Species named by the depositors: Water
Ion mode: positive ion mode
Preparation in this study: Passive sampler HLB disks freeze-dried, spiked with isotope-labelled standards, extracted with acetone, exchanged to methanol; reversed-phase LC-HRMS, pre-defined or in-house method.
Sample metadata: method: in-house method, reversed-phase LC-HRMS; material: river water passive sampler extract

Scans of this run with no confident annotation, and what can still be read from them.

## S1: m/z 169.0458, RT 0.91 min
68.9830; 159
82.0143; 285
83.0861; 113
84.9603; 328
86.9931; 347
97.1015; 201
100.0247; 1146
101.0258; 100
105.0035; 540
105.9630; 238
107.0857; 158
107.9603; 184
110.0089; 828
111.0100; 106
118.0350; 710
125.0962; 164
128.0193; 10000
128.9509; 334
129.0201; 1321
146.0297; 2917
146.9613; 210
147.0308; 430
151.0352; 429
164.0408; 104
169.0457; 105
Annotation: Probably not a sample metabolite as such: magnesium adduct ion, MgC5H9N2O3+.

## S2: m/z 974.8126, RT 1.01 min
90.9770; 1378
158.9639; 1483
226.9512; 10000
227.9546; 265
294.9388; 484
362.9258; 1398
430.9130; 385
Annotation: Probably not a sample metabolite as such: salt cluster ion, C14H10O24F6Na13+.

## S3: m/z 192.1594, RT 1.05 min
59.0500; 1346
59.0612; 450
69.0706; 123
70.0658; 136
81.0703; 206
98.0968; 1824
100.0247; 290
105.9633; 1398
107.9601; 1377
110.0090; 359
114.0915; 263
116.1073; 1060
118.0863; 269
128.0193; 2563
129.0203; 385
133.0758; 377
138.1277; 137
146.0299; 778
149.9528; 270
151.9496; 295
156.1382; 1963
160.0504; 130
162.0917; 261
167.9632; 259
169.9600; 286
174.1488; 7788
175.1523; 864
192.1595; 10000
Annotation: [M+H]+ of C9H21NO3; best candidate, uncertain: Triisopropanolamine, CC(O)CN(CC(C)O)CC(C)O. This spectrum alone may not be enough to confirm it.
Peaks:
59.0500 = C3H7O+
98.0968 = C6H12N+
116.1073 = C6H14NO+
156.1382 = C9H18NO+
174.1488 = C9H20NO2+
192.1595 = C9H22NO3+ (precursor)
Possible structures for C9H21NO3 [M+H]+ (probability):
Triisopropanolamine, CC(O)CN(CC(C)O)CC(C)O, p=64%
none of these, p=36%

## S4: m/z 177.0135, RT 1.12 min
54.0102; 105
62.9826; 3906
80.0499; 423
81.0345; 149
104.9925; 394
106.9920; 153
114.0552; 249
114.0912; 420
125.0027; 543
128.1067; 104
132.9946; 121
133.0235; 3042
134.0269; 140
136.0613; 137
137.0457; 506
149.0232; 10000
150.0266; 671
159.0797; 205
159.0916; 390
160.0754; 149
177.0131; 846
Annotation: Mass differences fit CO2 to 133.0235. No formula scored well. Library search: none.

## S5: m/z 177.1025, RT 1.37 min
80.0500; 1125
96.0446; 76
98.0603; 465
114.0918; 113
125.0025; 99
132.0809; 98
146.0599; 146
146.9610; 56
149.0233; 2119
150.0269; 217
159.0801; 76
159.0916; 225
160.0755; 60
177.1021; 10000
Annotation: [M+H]+ of C10H12N2O, probably cotinine, CN1C(=O)CCC1c1cccnc1.

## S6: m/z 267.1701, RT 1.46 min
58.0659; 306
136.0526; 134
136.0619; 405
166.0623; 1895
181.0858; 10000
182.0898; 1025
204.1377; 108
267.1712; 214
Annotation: [M+H]+ of C14H22N2O3; best candidate, uncertain: Trimetazidine, COc1ccc(CN2CCNCC2)c(OC)c1OC. Likely class: Benzene and substituted derivatives.
Peaks:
166.0623 = C9H10O3+•
181.0858 = C10H13O3+
267.1712 = C14H23N2O3+ (precursor)
Possible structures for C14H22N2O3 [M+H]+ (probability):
Trimetazidine, COc1ccc(CN2CCNCC2)c(OC)c1OC, p=69%
1-[(3,4,5-trimethoxyphenyl)methyl]piperazine, COc1cc(CN2CCNCC2)cc(OC)c1OC, p=5%
1-[(2,3,5-trimethoxyphenyl)methyl]piperazine, COc1cc(CN2CCNCC2)c(OC)c(OC)c1, p=3%
none of these, p=23%

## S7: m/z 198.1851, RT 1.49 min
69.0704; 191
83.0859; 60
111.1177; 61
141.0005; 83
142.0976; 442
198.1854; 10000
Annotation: The ion is C12H24NO+.

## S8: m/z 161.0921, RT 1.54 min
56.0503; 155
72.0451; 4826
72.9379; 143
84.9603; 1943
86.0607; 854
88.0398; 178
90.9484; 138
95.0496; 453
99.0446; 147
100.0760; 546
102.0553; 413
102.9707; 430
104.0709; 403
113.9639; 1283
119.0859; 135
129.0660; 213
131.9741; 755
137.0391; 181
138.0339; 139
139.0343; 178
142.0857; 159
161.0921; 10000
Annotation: C6H13N2O3+; most likely C6H12N2O3 as [M+H]+. No structure assigned. Likely class: Carboxylic acids and derivatives.
Peaks:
72.0451 = C3H6NO+
86.0607 = C4H8NO+
100.0760 = C5H10NO+
102.0553 = C4H8NO2+
104.0709 = C4H10NO2+
129.0660 = C5H9N2O2+
161.0921 = C6H13N2O3+ (precursor)
Possible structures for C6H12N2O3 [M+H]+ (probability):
Aviglycine, NCCOC=CC(N)C(=O)O, p=38%
CC(O)C(=O)NCC(=O)CN (in silico), p=3%
none of these, p=59%
